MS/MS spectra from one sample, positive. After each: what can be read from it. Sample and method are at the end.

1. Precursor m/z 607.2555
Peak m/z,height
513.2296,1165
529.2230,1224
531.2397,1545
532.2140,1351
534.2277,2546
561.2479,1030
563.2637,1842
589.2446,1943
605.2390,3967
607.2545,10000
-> C35H35N4O6+; most likely C35H34N4O6 as [M+H]+. No structure assigned. Retention 7.8 min.

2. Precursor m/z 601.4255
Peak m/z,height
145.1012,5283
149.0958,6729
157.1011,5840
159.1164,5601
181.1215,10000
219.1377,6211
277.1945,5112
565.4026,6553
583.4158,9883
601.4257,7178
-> Ion formula C40H57O4+; adduct and structure open. Retention 7.8 min.
Peaks:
- 145.1012 = C11H13+
- 149.0958 = C10H13O+
- 157.1011 = C12H13+
- 159.1164 = C12H15+
- 219.1377 = C14H19O2+
- 583.4158 = C40H55O3+
- 601.4257 = C40H57O4+ (precursor)

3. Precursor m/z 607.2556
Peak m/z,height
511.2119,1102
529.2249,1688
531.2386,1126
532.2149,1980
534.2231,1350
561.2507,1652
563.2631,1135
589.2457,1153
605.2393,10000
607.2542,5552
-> C35H35N4O6+; most likely C35H34N4O6 as [M+H]+. No structure assigned. Retention 7.8 min.

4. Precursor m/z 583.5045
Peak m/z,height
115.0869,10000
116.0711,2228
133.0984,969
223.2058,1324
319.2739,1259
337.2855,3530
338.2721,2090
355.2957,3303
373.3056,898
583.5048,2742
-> C34H67N2O5+; most likely C34H66N2O5 as [M+H]+. No structure assigned. Class: Carboxylic acids and derivatives. Retention 7.9 min.
Structure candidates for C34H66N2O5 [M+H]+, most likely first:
- CCCCCCCCCCCCCC(=O)OC(CCCCCCCCCCCC)CC(=O)NC(CCCN)C(=O)O (in silico): 8%
- 5-amino-2-(8-tridecanoyloxyhexadecanoylamino)pentanoic acid, CCCCCCCCCCCCC(=O)OC(CCCCCCCC)CCCCCCC(=O)NC(CCCN)C(=O)O: 4%
- 5-amino-2-(9-dodecanoyloxyheptadecanoylamino)pentanoic acid, CCCCCCCCCCCC(=O)OC(CCCCCCCC)CCCCCCCC(=O)NC(CCCN)C(=O)O: 4%
- not listed: 84%
Peaks:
- 115.0869 = C5H11N2O+
- 116.0711 = C5H10NO2+
- 133.0984 = C5H13N2O2+
- 223.2058 = C15H27O+
- 337.2855 = C20H37N2O2+
- 355.2957 = C20H39N2O3+
- 583.5048 = C34H67N2O5+ (precursor)

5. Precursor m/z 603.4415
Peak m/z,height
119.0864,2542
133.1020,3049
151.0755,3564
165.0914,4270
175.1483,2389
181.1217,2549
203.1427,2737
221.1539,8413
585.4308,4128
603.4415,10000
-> Best ion formula, uncertain: C40H59O4+. Class: Prenol lipids. Retention 8.0 min.
Peaks:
- 119.0864 = C9H11+
- 133.1020 = C10H13+
- 151.0755 = C9H11O2+
- 165.0914 = C10H13O2+
- 175.1483 = C13H19+
- 203.1427 = C14H19O+
- 221.1539 = C14H21O2+
- 585.4308 = C40H57O3+
- 603.4415 = C40H59O4+ (precursor)

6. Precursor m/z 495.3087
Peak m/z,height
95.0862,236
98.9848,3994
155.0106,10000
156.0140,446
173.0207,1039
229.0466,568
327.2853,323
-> C24H48O8P+; most likely C24H47O8P as [M+H]+. No structure assigned. Class: Glycerophospholipids. Retention 8.0 min.
Peaks:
- 98.9848 = H4O4P+
- 155.0106 = C3H8O5P+
- 173.0207 = C3H10O6P+

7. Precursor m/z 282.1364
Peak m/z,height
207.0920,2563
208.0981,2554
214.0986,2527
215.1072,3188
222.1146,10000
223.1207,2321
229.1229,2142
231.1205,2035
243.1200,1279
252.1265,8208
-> Mass differences fit CH2O to 252.1265, C2H4O2 to 222.1146. No formula scored well. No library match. Retention 8.0 min.

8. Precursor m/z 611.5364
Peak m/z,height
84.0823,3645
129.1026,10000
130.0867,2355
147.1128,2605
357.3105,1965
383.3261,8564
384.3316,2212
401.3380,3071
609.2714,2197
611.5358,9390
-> C36H71N2O5+; most likely C36H70N2O5 as [M+H]+. No structure assigned. Retention 8.1 min.

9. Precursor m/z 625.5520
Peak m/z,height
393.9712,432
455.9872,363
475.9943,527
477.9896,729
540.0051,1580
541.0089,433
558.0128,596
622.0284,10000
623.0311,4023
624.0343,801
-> Ion formula C37H73N2O5+; adduct and structure open. Much of the strong signal is not assigned to this ion. Retention 8.2 min.

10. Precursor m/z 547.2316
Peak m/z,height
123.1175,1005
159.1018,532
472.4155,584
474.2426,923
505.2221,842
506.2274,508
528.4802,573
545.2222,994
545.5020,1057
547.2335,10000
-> Mass differences fit C2H2O to 505.2221. Small ions: 159.1018 C8H15O3+, 123.1175 C9H15+. No formula scored well. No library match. Retention 8.3 min.

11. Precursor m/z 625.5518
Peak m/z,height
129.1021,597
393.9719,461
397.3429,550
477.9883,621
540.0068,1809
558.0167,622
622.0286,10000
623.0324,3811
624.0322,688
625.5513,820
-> Ion formula C37H73N2O5+; adduct and structure open. Much of the strong signal is not assigned to this ion. Retention 8.3 min.

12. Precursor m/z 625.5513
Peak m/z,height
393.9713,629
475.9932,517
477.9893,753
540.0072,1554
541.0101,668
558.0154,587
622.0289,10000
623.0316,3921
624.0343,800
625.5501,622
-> Ion formula C37H73N2O5+; adduct and structure open. Much of the strong signal is not assigned to this ion. Retention 8.3 min.

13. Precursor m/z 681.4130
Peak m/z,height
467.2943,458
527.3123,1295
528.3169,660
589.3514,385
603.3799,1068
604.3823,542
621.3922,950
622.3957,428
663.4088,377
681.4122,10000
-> Ion formula C42H58NaO6+; adduct and structure open. Retention 8.4 min.

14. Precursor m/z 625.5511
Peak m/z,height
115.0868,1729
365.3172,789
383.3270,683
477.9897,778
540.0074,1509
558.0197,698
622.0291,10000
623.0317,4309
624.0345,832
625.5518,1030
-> Ion formula C37H73N2O5+; adduct and structure open. Much of the strong signal is not assigned to this ion. Retention 8.5 min.

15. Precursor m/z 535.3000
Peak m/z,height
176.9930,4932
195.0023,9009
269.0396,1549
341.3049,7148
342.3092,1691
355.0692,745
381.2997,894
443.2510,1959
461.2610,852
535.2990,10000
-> Ion formula C24H49NaO9P+; adduct and structure open. This ion alone may not settle the call. Retention 8.5 min.

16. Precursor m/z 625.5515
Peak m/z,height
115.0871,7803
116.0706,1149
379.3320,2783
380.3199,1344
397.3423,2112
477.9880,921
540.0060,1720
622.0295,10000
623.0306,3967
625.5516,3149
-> Ion formula C37H73N2O5+; adduct and structure open. Much of the strong signal is not assigned to this ion. Retention 8.6 min.

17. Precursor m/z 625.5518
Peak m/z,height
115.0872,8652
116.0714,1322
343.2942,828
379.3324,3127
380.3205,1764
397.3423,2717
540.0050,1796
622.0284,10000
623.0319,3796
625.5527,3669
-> Ion formula C37H73N2O5+; adduct and structure open. Retention 8.6 min.

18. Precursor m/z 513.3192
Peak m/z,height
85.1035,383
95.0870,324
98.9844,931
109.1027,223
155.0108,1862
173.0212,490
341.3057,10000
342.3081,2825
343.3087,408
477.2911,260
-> Tentatively the lipid LPG 18:0 (C24H49O9P, [M+H]+). Retention 8.6 min.
Peaks:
- 98.9844 = H4O4P+
- 155.0108 = C3H8O5P+
- 173.0212 = C3H10O6P+
- 341.3057 = C21H41O3+

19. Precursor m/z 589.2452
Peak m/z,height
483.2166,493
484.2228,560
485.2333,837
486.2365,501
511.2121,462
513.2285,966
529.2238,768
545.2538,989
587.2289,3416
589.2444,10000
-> Best ion formula, uncertain: C35H33N4O5+. Retention 8.6 min.

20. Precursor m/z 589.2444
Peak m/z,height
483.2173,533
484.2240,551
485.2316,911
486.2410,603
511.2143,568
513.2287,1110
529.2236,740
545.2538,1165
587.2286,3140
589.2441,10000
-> Best ion formula, uncertain: C35H33N4O5+. Retention 8.6 min.

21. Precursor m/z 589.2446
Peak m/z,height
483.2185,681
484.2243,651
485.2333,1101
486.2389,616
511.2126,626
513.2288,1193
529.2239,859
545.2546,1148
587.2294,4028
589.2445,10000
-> Best ion formula, uncertain: C35H33N4O5+. Retention 8.6 min.

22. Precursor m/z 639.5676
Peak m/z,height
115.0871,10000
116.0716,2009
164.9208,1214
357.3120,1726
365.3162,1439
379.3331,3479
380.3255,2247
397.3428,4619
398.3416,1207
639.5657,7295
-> C38H75N2O5+; most likely C38H74N2O5 as [M+H]+. No structure assigned. Class: Carboxylic acids and derivatives. Retention 8.7 min.
Structure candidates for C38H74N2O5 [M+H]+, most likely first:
- CCCCCCCCCCCCCCC(=O)OC(CCCCCCCCC)CCCCCCCC(=O)NC(CCCN)C(=O)O: 10%
- CCCCCCCCCCCCCCCC(=O)OC(CCCCCCCCCCCCCC)CC(=O)NC(CCCN)C(=O)O: 4%
- CCCCCCCCCCCCCCCC(CC(=O)NC(CCCN)C(=O)O)OC(=O)CCCCCCCCCCCC(C)C (in silico): 4%
- not listed: 82%
Peaks:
- 115.0871 = C5H11N2O+
- 116.0716 = C5H10NO2+
- 357.3120 = C20H41N2O3+
- 365.3162 = C22H41N2O2+
- 379.3331 = C23H43N2O2+
- 397.3428 = C23H45N2O3+
- 639.5657 = C38H75N2O5+ (precursor)

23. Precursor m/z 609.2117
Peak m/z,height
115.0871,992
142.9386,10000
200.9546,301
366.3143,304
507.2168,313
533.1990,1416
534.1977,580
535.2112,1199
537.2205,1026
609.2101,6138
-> Mass differences fit C2H2O3 to 535.2112. Small ions: 115.0871 C5H11N2O+. No formula scored well. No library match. Retention 8.7 min.

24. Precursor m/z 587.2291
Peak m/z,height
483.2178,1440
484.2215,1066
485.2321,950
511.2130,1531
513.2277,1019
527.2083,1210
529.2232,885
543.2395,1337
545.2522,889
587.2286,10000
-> Mass differences fit CO2 to 543.2395, C2H4O2 to 527.2083. No formula scored well. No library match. Retention 8.8 min.

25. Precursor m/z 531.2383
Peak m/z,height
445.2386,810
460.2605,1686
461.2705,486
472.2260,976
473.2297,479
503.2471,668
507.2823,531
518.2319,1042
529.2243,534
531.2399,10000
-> Mass differences fit C3H2O3 to 445.2386. No formula scored well. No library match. Retention 8.9 min.

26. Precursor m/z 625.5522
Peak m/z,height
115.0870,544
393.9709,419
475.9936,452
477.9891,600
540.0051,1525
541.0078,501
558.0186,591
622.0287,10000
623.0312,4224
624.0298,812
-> Ion formula C37H73N2O5+; adduct and structure open. Much of the strong signal is not assigned to this ion. Retention 8.9 min.

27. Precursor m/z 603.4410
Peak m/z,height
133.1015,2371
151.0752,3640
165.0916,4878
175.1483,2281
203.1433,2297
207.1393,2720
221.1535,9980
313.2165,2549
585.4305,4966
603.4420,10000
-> Best ion formula, uncertain: C40H59O4+. Retention 9.0 min.
Peaks:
- 133.1015 = C10H13+
- 151.0752 = C9H11O2+
- 165.0916 = C10H13O2+
- 175.1483 = C13H19+
- 203.1433 = C14H19O+
- 207.1393 = C13H19O2+
- 221.1535 = C14H21O2+
- 313.2165 = C21H29O2+
- 585.4305 = C40H57O3+
- 603.4420 = C40H59O4+ (precursor)

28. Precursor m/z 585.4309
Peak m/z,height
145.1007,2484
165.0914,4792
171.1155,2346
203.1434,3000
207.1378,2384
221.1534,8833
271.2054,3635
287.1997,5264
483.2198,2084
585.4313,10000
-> C40H57O3+; most likely C40H56O3 as [M+H]+. No structure assigned. Class: Prenol lipids. Retention 9.0 min.
Structure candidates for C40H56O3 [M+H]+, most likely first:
- Antheraxanthin, CC(C=CC=C(C)C=CC1=C(C)CC(O)CC1(C)C)=CC=CC=C(C)C=CC=C(C)C=CC12OC1(C)CC(O)CC2(C)C: 12%
- capsanthin, CC(C=CC=C(C)C=CC(=O)C1(C)CC(O)CC1(C)C)=CC=CC=C(C)C=CC=C(C)C=CC1=C(C)CC(O)CC1(C)C: 11%
- not listed: 77%
Peaks:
- 145.1007 = C11H13+
- 165.0914 = C10H13O2+
- 203.1434 = C14H19O+
- 207.1378 = C13H19O2+
- 221.1534 = C14H21O2+
- 271.2054 = C19H27O+
- 585.4313 = C40H57O3+ (precursor)

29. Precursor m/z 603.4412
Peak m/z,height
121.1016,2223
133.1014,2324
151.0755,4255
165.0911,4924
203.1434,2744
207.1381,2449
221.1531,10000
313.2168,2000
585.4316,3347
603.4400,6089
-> Best ion formula, uncertain: C40H59O4+. Class: Prenol lipids. Retention 9.0 min.
Peaks:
- 121.1016 = C9H13+
- 133.1014 = C10H13+
- 151.0755 = C9H11O2+
- 165.0911 = C10H13O2+
- 203.1434 = C14H19O+
- 207.1381 = C13H19O2+
- 313.2168 = C21H29O2+
- 585.4316 = C40H57O3+
- 603.4400 = C40H59O4+ (precursor)

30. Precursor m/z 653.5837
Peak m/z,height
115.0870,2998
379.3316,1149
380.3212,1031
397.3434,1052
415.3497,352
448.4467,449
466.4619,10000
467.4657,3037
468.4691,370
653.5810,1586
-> [M+H]+ of C39H76N2O5; a weak lead is CCCCCCCCCCCCCCCC(=O)OC(CCCCCCCCC)CCCCCCCC(=O)NC(CCCN)C(=O)O or something close to it. Class: Carboxylic acids and derivatives. Retention 9.1 min.
Structure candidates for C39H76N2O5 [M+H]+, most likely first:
- CCCCCCCCCCCCCCCC(=O)OC(CCCCCCCCC)CCCCCCCC(=O)NC(CCCN)C(=O)O: 25%
- CCCCCCCCCCCCCCCC(=O)OC(CCCCCCCCCCCCCCC)CC(=O)NC(CCCN)C(=O)O: 16%
- not listed: 59%
Peaks:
- 115.0870 = C5H11N2O+
- 379.3316 = C23H43N2O2+
- 397.3434 = C23H45N2O3+
- 466.4619 = C30H60NO2+
- 653.5810 = C39H77N2O5+ (precursor)

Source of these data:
Source: Kyphosus hawaiiensis
MS platform: maXis
Preparation in this study: Gut section extracts analysed by untargeted LC-MS/MS on a maXis qTOF instrument; extraction blanks included.
Treatment: Sargassum diet
Setting: farmed
Material: hindgut
Data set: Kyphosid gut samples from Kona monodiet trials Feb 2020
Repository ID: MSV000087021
